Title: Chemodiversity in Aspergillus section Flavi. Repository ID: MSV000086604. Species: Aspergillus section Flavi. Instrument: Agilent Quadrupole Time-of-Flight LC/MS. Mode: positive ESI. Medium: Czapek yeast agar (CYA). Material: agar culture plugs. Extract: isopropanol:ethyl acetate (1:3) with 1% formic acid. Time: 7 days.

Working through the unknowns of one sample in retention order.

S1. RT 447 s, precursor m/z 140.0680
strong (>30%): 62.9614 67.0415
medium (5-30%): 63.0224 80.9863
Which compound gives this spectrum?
Best ion formula, uncertain: C5H11NNaO2+. This scan alone may not settle the call. Some main peaks are unassigned, so the spectrum may be mixed.

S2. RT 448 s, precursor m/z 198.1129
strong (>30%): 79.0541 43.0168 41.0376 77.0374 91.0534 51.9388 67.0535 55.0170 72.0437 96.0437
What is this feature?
Best ion formula, uncertain: C10H16NO3+. Confidence 0.80.
Peak formulas, by exact mass: m/z 96.0437 C5H6NO+ (C5H10O2 lost); m/z 91.0534 C7H7+ (C3H9NO3 lost); m/z 79.0541 C6H7+ (C4H9NO3 lost); m/z 77.0374 C6H5+ (C4H11NO3 lost); m/z 72.0437 C3H6NO+ (C7H10O2 lost); m/z 67.0535 C5H7+ (C5H9NO3 lost); m/z 55.0170 C3H3O+ (C7H13NO2 lost); m/z 43.0168 C2H3O+ (C8H13NO2 lost); m/z 41.0376 C3H5+ (C7H11NO3 lost)

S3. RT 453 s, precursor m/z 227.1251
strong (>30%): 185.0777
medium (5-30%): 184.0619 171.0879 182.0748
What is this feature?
Best ion formula, uncertain: C10H20NaO4+. Confidence 0.69.
Peak formulas, by exact mass: m/z 185.0777 C7H14NaO4+ (C3H6 lost)

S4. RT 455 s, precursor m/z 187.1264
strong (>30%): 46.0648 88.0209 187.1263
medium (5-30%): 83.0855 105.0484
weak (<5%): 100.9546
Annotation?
[M+H]+ of C9H18N2S, probably 3-cyclohexyl-1,1-dimethylthiourea, CN(C)C(=S)NC1CCCCC1. Confidence 0.79.
Peak formulas, by exact mass: m/z 187.1263 C9H19N2S+ (precursor); m/z 105.0484 C3H9N2S+ (C6H10 lost); m/z 88.0209 C3H6NS+ (C6H13N lost); m/z 83.0855 C6H11+ from *C1CCCCC1; m/z 46.0648 C2H8N+ (C7H11NS lost)
Chance of each structure for C9H18N2S [M+H]+: 3-cyclohexyl-1,1-dimethylthiourea, CN(C)C(=S)NC1CCCCC1: 0.79; something else: 0.21

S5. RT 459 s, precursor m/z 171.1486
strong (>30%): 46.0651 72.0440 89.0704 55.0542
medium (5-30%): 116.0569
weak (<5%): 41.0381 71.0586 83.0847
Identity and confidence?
[M+H]+ of C9H18N2O, probably 3-Cyclohexyl-1,1-dimethylurea, CN(C)C(=O)NC1CCCCC1. Confidence 0.74.
Peak formulas, by exact mass: m/z 89.0704 C3H9N2O+ (C6H10 lost); m/z 72.0440 C3H6NO+ (C6H13N lost); m/z 55.0542 C4H7+ (C5H12N2O lost); m/z 46.0651 C2H8N+ (C7H11NO lost); m/z 41.0381 C3H5+ (C6H14N2O lost)
Chance of each structure for C9H18N2O [M+H]+: 3-Cyclohexyl-1,1-dimethylurea, CN(C)C(=O)NC1CCCCC1: 0.74; something else: 0.26

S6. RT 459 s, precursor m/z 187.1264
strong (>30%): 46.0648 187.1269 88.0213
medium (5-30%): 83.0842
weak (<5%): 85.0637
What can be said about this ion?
[M+H]+ of C9H18N2S, probably 3-cyclohexyl-1,1-dimethylthiourea, CN(C)C(=S)NC1CCCCC1. Confidence 0.79.
Peak formulas, by exact mass: m/z 187.1269 C9H19N2S+ (precursor); m/z 88.0213 C3H6NS+ (C6H13N lost); m/z 46.0648 C2H8N+ (C7H11NS lost)
Chance of each structure for C9H18N2S [M+H]+: 3-cyclohexyl-1,1-dimethylthiourea, CN(C)C(=S)NC1CCCCC1: 0.79; something else: 0.21

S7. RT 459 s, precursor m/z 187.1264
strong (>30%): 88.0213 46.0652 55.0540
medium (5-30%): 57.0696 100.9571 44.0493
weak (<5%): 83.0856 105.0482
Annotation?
[M+H]+ of C9H18N2S, probably 3-cyclohexyl-1,1-dimethylthiourea, CN(C)C(=S)NC1CCCCC1. Confidence 0.78.
Peak formulas, by exact mass: m/z 88.0213 C3H6NS+ (C6H13N lost); m/z 83.0856 C6H11+ from *C1CCCCC1; m/z 57.0696 C4H9+ (C5H10N2S lost); m/z 55.0540 C4H7+ (C5H12N2S lost); m/z 46.0652 C2H8N+ (C7H11NS lost); m/z 44.0493 C2H6N+ (C7H13NS lost)
Chance of each structure for C9H18N2S [M+H]+: 3-cyclohexyl-1,1-dimethylthiourea, CN(C)C(=S)NC1CCCCC1: 0.78; something else: 0.22

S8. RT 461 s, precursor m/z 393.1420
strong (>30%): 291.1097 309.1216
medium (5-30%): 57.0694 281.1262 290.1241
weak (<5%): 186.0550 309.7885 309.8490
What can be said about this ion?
Best ion formula, uncertain: C20H22N2NaO5+. This scan alone may not settle the call. Confidence 0.73.
Peak formulas, by exact mass: m/z 309.1216 C18H17N2O3+ (C2H5NaO2 lost); m/z 291.1097 C16H16N2NaO2+ (C4H6O3 lost); m/z 281.1262 C15H18N2NaO2+ (C5H4O3 lost); m/z 186.0550 C11H8NO2+; m/z 57.0694 C4H9+
Chance of each structure for C20H22N2O5 [M+Na]+: Speradine D, CC(=O)CC(=O)N1C(=O)C2C(Cc3cccc4c3C2(O)C(=O)N4C)C1(C)C: 0.14; something else: 0.86

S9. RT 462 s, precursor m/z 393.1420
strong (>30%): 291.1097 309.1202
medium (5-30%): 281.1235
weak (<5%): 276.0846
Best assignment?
Best ion formula, uncertain: C20H22N2NaO5+. This scan alone may not settle the call. Confidence 0.73.
Peak formulas, by exact mass: m/z 309.1202 C16H18N2NaO3+ (C4H4O2 lost); m/z 291.1097 C16H16N2NaO2+ (C4H6O3 lost)
Chance of each structure for C20H22N2O5 [M+Na]+: Speradine D, CC(=O)CC(=O)N1C(=O)C2C(Cc3cccc4c3C2(O)C(=O)N4C)C1(C)C: 0.14; something else: 0.86

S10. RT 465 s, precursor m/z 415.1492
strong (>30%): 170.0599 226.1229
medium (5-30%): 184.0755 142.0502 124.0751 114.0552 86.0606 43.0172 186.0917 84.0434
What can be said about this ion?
The ion is C21H23N2O7+. This scan alone may not settle the call. Confidence 0.94.
Peak formulas, by exact mass: m/z 226.1229 C15H16NO+ (C6H7NO6 lost); m/z 186.0917 C12H12NO+; m/z 184.0755 C12H10NO+; m/z 170.0599 C11H8NO+; m/z 142.0502 C6H8NO3+; m/z 124.0751 C7H10NO+; m/z 114.0552 C5H8NO2+; m/z 86.0606 C4H8NO+; m/z 84.0434 C4H6NO+; m/z 43.0172 C2H3O+
Chance of each structure for C21H22N2O7 [M+H]+: Speradine C, CN1C(=O)C23OC(=O)C45OC(C)(O)C(O)C(=O)N4C(C)(C)C(Cc4cccc1c42)C35: 0.16; Penicamedine A, CC(=O)C1(O)C(=O)N2C(C)(C)C3Cc4cccc5c4C4(OC1(O)C2(O)C34)C(=O)N5C: 0.15; something else: 0.69

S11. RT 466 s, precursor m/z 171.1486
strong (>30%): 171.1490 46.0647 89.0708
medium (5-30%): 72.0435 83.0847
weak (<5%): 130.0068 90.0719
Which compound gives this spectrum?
[M+H]+ of C9H18N2O, probably 3-Cyclohexyl-1,1-dimethylurea, CN(C)C(=O)NC1CCCCC1. Confidence 0.74.
Peak formulas, by exact mass: m/z 171.1490 C9H19N2O+ (precursor); m/z 89.0708 C3H9N2O+ (C6H10 lost); m/z 83.0847 C6H11+ from *C1CCCCC1; m/z 72.0435 C3H6NO+ (C6H13N lost); m/z 46.0647 C2H8N+ (C7H11NO lost)
Chance of each structure for C9H18N2O [M+H]+: 3-Cyclohexyl-1,1-dimethylurea, CN(C)C(=O)NC1CCCCC1: 0.74; something else: 0.26

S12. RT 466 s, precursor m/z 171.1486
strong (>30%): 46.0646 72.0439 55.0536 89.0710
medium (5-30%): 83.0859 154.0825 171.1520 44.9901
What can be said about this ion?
[M+H]+ of C9H18N2O, probably 3-Cyclohexyl-1,1-dimethylurea, CN(C)C(=O)NC1CCCCC1. Class: Organic carbonic acids and derivatives. Confidence 0.74.
Peak formulas, by exact mass: m/z 89.0710 C3H9N2O+ (C6H10 lost); m/z 83.0859 C6H11+ from *C1CCCCC1; m/z 72.0439 C3H6NO+ (C6H13N lost); m/z 55.0536 C4H7+ (C5H12N2O lost); m/z 46.0646 C2H8N+ (C7H11NO lost)
Chance of each structure for C9H18N2O [M+H]+: 3-Cyclohexyl-1,1-dimethylurea, CN(C)C(=O)NC1CCCCC1: 0.74; something else: 0.26

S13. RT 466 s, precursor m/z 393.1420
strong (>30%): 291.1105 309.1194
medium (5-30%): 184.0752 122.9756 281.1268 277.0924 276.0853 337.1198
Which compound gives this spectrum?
Best ion formula, uncertain: C20H22N2NaO5+. This scan alone may not settle the call. Confidence 0.73.
Peak formulas, by exact mass: m/z 309.1194 C16H18N2NaO3+ (C4H4O2 lost); m/z 291.1105 C16H16N2NaO2+ (C4H6O3 lost); m/z 281.1268 C17H17N2O2+ (C3H5NaO3 lost); m/z 276.0853 C14H14NO5+ (C6H8NNa lost); m/z 184.0752 C12H10NO+
Chance of each structure for C20H22N2O5 [M+Na]+: Speradine D, CC(=O)CC(=O)N1C(=O)C2C(Cc3cccc4c3C2(O)C(=O)N4C)C1(C)C: 0.14; something else: 0.86

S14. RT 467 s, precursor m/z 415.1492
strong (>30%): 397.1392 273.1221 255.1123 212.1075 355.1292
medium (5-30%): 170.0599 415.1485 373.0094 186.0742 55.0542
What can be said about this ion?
Ion C21H23N2O7+, likely [M+H]+ of C21H22N2O7; structure open. Confidence 0.87.
Peak formulas, by exact mass: m/z 415.1485 C21H23N2O7+ (precursor); m/z 397.1392 C21H21N2O6+ (H2O lost); m/z 355.1292 C19H19N2O5+ (C2H4O2 lost); m/z 273.1221 C15H17N2O3+ (C6H6O4 lost); m/z 255.1123 C15H15N2O2+ (C6H8O5 lost); m/z 170.0599 C11H8NO+; m/z 55.0542 C4H7+
Chance of each structure for C21H22N2O7 [M+H]+: Penicamedine A, CC(=O)C1(O)C(=O)N2C(C)(C)C3Cc4cccc5c4C4(OC1(O)C2(O)C34)C(=O)N5C: 0.17; Speradine C, CN1C(=O)C23OC(=O)C45OC(C)(O)C(O)C(=O)N4C(C)(C)C(Cc4cccc1c42)C35: 0.15; something else: 0.68

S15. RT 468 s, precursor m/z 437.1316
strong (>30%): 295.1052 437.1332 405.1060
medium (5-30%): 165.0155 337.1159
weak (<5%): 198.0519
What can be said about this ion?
Formula candidates: C21H22N2NaO7+ 0.55. The first would be C21H22N2O7 as [M+Na]+. Assuming C21H22N2NaO7+: fragments: 405.1060 C20H18N2NaO6+, 295.1052 C15H16N2NaO3+, 165.0155 C6H6NaO4+.
